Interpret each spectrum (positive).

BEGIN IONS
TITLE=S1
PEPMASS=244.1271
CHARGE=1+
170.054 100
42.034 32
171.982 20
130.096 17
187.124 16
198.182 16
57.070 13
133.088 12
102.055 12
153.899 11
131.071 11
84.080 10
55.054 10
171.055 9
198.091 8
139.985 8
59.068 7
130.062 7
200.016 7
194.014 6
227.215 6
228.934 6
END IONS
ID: Fragments with one fitting formula: 102.055 C4H8NO2+, 84.080 C5H10N+, 57.070 C4H9+, 55.054 C4H7+, 42.034 C2H4N+.

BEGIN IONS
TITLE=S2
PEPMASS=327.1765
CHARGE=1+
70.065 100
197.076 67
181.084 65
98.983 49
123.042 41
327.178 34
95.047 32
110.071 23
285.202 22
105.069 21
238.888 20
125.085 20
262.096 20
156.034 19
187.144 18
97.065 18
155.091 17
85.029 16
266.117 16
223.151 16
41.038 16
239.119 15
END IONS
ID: Fragments with one fitting formula: 85.029 C4H5O2+, 70.065 C4H8N+, 41.038 C3H5+. Commonly read as 70.065 (proline immonium), though other structures fit.

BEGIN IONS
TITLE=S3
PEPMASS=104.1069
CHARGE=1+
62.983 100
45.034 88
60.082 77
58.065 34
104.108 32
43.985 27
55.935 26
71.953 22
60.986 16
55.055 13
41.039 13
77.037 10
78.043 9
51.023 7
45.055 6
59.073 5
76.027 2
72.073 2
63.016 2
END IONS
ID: Losses from the precursor: C2H6O to 58.065, C3H9N to 45.034. Fragment formulas: 60.082 C3H10N+, 58.065 C3H8N+, 45.034 C2H5O+. The ion is C5H14NO+. Possibly formed in the source.

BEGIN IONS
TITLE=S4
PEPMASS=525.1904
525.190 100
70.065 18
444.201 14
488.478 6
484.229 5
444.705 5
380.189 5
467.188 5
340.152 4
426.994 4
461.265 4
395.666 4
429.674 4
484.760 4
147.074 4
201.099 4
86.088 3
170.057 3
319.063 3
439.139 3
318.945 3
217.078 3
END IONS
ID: Fragments with one fitting formula: 70.065 C4H8N+. Commonly read as 70.065 (proline immonium), though other structures fit.

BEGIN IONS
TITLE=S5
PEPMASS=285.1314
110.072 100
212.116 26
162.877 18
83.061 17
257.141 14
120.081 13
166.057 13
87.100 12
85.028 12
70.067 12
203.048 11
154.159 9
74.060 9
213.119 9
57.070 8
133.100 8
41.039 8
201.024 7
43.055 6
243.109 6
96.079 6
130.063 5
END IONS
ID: Fragments with one fitting formula: 120.081 C8H10N+, 83.061 C4H7N2+, 74.060 C3H8NO+, 57.070 C4H9+, 41.039 C3H5+.

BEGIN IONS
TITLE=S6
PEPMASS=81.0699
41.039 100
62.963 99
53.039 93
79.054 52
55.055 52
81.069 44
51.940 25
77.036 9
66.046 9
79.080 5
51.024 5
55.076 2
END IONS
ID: Losses from the precursor: C2H4 to 53.039. Peaks explained: 53.039 C4H5+, 41.039 C3H5+. Tentative composition C6H9+.

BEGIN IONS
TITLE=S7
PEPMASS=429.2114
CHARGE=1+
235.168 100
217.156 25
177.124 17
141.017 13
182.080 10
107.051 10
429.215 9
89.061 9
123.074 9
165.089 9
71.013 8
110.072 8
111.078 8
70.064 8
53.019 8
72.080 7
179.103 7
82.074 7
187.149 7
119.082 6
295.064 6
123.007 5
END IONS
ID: Fragment formulas: 235.168 C15H23O2+, 141.017 C6H5O4+. Tentative composition C21H33O9+.

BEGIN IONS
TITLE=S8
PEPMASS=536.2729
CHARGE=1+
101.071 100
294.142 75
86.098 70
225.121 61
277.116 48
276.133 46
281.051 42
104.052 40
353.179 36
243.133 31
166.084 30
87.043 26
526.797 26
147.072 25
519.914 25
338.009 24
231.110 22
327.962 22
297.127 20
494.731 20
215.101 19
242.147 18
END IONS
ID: Fragments with one fitting formula: 101.071 C4H9N2O+, 87.043 C4H7O2+, 86.098 C5H12N+. Commonly read as 86.098 (leucine or isoleucine immonium), though other structures fit.

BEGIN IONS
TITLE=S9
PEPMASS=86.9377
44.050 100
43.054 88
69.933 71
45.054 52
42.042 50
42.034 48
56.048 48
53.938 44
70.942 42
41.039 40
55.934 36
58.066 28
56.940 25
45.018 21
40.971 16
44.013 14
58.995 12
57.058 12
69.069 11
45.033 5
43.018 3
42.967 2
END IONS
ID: Not annotated.

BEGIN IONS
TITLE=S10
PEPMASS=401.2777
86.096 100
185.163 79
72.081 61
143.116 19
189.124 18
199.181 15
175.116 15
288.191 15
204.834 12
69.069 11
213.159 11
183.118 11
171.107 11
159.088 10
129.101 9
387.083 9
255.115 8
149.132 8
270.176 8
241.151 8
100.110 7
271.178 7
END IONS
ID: Fragments with one fitting formula: 149.132 C11H17+, 86.096 C5H12N+, 72.081 C4H10N+, 69.069 C5H9+. Commonly read as 86.096 (leucine or isoleucine immonium), though other structures fit.

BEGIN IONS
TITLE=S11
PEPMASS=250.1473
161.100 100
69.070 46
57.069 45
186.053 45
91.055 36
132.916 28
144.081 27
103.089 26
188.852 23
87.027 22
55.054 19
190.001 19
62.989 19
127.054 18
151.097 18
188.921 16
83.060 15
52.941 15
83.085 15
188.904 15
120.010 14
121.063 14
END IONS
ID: Fragments with one fitting formula: 83.085 C6H11+, 69.070 C5H9+, 57.069 C4H9+, 55.054 C4H7+. Candidate ion formulas, none certain: C11H24NO3S+ 0.11.

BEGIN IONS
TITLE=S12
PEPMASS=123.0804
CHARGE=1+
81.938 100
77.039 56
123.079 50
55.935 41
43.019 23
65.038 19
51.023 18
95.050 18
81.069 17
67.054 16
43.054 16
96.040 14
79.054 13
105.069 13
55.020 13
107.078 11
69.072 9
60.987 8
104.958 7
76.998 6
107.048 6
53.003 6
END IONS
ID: Losses from the precursor: H2O to 105.069, C2H4 to 95.050, C2H2O to 81.069, C2H6O to 77.039. Assigned ions: 95.050 C6H7O+, 77.039 C6H5+, 65.038 C5H5+, 51.023 C4H3+. Ion C8H11O+, likely [M+H]+ of C8H10O; structure open.

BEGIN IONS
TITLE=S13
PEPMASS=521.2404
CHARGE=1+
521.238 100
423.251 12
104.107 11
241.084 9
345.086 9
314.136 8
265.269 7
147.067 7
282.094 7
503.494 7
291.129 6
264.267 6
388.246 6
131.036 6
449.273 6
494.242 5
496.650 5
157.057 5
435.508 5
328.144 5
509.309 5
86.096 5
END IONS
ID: Fragments with one fitting formula: 104.107 C5H14NO+, 86.096 C5H12N+. Commonly read as 104.107 (choline), 86.096 (leucine or isoleucine immonium), though other structures fit.

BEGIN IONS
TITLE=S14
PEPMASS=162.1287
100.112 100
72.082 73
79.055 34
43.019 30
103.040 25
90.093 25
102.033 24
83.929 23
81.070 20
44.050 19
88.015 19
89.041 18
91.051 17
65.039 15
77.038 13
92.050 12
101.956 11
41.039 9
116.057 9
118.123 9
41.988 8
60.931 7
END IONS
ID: Fragments with one fitting formula: 81.070 C6H9+, 79.055 C6H7+, 77.038 C6H5+, 65.039 C5H5+, 44.050 C2H6N+.

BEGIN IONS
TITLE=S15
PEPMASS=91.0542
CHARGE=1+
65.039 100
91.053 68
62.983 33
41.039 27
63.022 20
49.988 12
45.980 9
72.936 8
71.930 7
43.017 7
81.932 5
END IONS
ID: Losses from the precursor: C2H4 to 63.022. Tentative composition C7H7+. The call may need more than this one scan.

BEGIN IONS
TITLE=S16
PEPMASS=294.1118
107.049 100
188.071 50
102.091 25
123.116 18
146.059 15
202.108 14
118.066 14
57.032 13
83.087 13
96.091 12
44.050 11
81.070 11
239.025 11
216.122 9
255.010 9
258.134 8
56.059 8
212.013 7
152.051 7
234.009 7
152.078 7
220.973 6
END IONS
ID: Peaks explained: 188.071 C11H10NO2+, 146.059 C9H8NO+, 118.066 C8H8N+, 107.049 C7H7O+, 57.032 C3H5O+, 44.050 C2H6N+. Ion C18H16NO3+, likely [M+H]+ of C18H15NO3; structure open.

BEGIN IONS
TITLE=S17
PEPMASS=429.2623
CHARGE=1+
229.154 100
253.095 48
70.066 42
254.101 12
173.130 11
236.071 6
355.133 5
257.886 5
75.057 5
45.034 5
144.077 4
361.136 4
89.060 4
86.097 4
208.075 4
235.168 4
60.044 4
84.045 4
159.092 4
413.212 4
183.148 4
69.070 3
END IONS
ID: Fragments with one fitting formula: 70.066 C4H8N+, 45.034 C2H5O+. Commonly read as 70.066 (proline immonium), though other structures fit.

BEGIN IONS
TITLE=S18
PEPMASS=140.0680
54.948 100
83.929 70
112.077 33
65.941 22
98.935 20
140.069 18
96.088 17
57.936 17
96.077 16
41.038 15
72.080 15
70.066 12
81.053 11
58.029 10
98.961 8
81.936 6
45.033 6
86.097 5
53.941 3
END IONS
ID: Reads as inorganic or metal-containing ion.

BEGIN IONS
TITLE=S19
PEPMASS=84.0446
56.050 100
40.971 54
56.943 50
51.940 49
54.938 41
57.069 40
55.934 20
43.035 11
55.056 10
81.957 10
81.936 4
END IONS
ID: Losses from the precursor: CO to 56.050. Fragments with one fitting formula: 56.050 C3H6N+.

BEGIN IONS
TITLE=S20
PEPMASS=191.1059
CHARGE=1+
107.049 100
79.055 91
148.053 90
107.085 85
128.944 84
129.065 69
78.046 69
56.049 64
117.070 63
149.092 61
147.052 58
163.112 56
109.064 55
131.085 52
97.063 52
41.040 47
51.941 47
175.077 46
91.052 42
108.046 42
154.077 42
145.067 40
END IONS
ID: Losses from the precursor: CO to 163.112, C2H4O2 to 131.085. Assigned ions: 117.070 C9H9+, 107.085 C8H11+, 107.049 C7H7O+, 79.055 C6H7+. The ion is C12H15O2+.

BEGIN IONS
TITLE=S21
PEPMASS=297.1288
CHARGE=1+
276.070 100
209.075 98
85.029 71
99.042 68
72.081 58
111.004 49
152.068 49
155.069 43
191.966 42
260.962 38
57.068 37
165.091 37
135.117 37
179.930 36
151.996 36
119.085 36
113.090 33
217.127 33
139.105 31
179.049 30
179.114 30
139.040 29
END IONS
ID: Fragments with one fitting formula: 135.117 C10H15+, 119.085 C9H11+, 85.029 C4H5O2+, 72.081 C4H10N+.

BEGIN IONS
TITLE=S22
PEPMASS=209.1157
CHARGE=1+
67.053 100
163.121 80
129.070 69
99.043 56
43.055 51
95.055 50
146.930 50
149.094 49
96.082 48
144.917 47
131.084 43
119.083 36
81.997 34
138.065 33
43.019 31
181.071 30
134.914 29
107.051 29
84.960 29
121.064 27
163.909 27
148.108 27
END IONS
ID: Losses from the precursor: C2H4O2 to 149.094. Tentative composition C12H17O3+. The call may need more than this one scan. Some main peaks are unassigned, so the spectrum may be mixed.

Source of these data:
Sample origin: Homo sapiens
Instrument: 6545 Q-TOF LC/MS
Title: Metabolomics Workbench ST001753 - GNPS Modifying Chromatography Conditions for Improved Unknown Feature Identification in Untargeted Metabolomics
